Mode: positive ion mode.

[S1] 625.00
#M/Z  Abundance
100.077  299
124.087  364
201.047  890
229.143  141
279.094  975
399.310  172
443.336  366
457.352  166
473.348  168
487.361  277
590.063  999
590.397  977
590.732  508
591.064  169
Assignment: Reads as siloxane background ion. This scan alone may not settle the call. tR 14.5 min.

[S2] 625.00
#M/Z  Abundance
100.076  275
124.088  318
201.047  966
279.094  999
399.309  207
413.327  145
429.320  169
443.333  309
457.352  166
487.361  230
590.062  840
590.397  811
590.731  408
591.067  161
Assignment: Reads as siloxane background ion. This scan alone may not settle the call. tR 14.5 min.

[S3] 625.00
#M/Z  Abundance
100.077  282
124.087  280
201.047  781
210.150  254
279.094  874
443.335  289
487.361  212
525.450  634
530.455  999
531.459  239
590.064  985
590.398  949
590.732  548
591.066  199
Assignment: Reads as siloxane background ion. This scan alone may not settle the call. tR 14.4 min.

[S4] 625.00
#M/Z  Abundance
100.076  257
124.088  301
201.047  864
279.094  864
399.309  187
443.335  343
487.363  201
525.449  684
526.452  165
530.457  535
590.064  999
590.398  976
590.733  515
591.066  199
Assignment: Reads as siloxane background ion. This scan alone may not settle the call. tR 14.4 min.

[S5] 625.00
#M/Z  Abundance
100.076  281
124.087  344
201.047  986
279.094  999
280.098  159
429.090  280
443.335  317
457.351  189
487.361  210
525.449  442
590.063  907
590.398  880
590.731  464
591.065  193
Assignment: Reads as siloxane background ion. This scan alone may not settle the call. tR 14.4 min.

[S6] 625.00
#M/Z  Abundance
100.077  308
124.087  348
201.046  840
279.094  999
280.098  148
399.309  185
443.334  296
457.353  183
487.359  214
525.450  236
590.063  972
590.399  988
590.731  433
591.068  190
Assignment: Reads as siloxane background ion. This scan alone may not settle the call. tR 14.5 min.

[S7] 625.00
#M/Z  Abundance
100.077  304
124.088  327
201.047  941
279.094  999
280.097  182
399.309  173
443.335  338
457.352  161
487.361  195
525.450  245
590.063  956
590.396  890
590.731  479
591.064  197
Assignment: Reads as siloxane background ion. This scan alone may not settle the call. tR 14.5 min.

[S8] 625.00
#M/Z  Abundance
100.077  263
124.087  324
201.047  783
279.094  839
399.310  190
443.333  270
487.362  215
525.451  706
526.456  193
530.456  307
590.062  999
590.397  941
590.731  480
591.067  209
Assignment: Reads as siloxane background ion. This scan alone may not settle the call. tR 14.4 min.

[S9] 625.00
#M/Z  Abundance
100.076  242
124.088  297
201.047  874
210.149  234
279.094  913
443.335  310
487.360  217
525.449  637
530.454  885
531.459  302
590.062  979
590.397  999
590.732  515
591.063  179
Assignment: Reads as siloxane background ion. This scan alone may not settle the call. tR 14.5 min.

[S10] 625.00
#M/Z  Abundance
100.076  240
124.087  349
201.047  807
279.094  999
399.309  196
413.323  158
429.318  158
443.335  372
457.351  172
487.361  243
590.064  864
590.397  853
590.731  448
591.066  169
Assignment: Reads as siloxane background ion. This scan alone may not settle the call. tR 14.5 min.

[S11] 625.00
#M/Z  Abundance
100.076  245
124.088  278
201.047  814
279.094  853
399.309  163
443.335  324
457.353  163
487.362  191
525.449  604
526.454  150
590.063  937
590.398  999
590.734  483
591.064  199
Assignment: Reads as siloxane background ion. This scan alone may not settle the call. tR 14.4 min.

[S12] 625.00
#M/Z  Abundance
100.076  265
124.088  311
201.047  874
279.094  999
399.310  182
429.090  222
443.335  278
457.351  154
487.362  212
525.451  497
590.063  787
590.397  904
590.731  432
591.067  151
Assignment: Reads as siloxane background ion. This scan alone may not settle the call. tR 14.4 min.

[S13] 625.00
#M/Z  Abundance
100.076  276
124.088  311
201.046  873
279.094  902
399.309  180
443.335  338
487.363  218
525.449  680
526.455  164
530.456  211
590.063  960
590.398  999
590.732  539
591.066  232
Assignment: Reads as siloxane background ion. This scan alone may not settle the call. tR 14.4 min.

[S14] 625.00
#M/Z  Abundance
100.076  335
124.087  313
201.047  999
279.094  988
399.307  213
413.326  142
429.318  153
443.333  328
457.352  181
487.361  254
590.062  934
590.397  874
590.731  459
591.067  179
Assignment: Reads as siloxane background ion. This scan alone may not settle the call. tR 14.5 min.

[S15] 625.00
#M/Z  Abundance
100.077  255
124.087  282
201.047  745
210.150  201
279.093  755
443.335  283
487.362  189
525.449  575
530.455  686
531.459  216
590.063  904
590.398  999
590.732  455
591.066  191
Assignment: Reads as siloxane background ion. This scan alone may not settle the call. tR 14.4 min.

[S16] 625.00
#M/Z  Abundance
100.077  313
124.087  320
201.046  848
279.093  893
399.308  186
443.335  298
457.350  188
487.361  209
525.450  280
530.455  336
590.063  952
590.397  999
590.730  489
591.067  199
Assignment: Reads as siloxane background ion. This scan alone may not settle the call. tR 14.5 min.

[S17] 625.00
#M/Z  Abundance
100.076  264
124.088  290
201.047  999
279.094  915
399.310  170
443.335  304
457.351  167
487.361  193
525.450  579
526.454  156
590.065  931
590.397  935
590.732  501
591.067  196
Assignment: Reads as siloxane background ion. This scan alone may not settle the call. tR 14.4 min.

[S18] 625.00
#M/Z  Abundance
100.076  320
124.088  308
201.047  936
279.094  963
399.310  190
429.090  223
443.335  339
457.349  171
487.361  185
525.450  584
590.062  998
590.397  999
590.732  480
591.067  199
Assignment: Reads as siloxane background ion. This scan alone may not settle the call. tR 14.4 min.

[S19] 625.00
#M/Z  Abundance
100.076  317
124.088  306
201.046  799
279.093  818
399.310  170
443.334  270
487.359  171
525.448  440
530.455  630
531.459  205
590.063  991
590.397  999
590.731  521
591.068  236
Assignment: Reads as siloxane background ion. This scan alone may not settle the call. tR 14.5 min.

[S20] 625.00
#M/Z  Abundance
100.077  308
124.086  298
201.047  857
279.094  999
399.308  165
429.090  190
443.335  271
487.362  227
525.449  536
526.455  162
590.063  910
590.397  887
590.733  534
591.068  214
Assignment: Reads as siloxane background ion. This scan alone may not settle the call. tR 14.4 min.

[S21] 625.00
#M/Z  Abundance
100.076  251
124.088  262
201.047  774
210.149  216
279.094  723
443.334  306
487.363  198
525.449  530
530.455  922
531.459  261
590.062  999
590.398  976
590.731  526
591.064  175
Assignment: Reads as siloxane background ion. This scan alone may not settle the call. tR 14.5 min.

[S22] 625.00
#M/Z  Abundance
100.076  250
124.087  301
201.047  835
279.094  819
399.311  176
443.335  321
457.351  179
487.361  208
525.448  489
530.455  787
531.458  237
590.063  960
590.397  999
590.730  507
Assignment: Reads as siloxane background ion. This scan alone may not settle the call. tR 14.5 min.

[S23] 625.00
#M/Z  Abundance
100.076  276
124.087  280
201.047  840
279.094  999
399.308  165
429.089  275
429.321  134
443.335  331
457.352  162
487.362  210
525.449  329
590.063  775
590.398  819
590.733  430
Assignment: Reads as siloxane background ion. This scan alone may not settle the call. tR 14.4 min.

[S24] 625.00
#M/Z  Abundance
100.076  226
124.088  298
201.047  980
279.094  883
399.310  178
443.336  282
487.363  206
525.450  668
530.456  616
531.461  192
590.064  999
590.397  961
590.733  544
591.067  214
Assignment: Reads as siloxane background ion. This scan alone may not settle the call. tR 14.4 min.

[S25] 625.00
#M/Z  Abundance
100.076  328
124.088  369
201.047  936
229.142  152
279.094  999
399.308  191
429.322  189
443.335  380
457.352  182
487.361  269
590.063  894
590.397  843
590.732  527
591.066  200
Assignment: Reads as siloxane background ion. This scan alone may not settle the call. tR 14.5 min.

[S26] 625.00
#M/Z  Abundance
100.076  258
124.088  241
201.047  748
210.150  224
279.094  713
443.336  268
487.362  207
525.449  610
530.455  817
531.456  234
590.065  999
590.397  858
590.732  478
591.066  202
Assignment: Reads as siloxane background ion. This scan alone may not settle the call. tR 14.4 min.

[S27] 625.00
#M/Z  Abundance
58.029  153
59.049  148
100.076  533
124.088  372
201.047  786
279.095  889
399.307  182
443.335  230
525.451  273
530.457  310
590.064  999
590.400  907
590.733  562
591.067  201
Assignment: Reads as siloxane background ion. This scan alone may not settle the call. tR 14.5 min.

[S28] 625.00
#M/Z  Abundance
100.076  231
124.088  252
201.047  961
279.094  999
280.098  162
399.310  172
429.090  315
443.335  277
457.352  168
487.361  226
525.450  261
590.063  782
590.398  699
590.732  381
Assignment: Reads as siloxane background ion. This scan alone may not settle the call. tR 14.4 min.

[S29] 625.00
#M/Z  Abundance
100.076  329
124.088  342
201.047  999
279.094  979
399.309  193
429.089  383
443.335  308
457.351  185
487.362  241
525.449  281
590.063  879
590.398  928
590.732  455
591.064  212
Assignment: Reads as siloxane background ion. This scan alone may not settle the call. tR 14.4 min.

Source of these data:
Source given for the study: cover crops
Preparation in this study: Root exudates from hydroponic cultures; Acquity UPLC (T3 column) with Xevo G2-XS Q-TOF, positive mode, DIA acquisition.
This injection: material: root exudate; setting: hydroponic; method: UPLC T3 column, positive mode, Q-TOF DIA
Study: CoverCrop RootExudates LCMS/MS DIA
Tags: cover crops, root exudates
Accession: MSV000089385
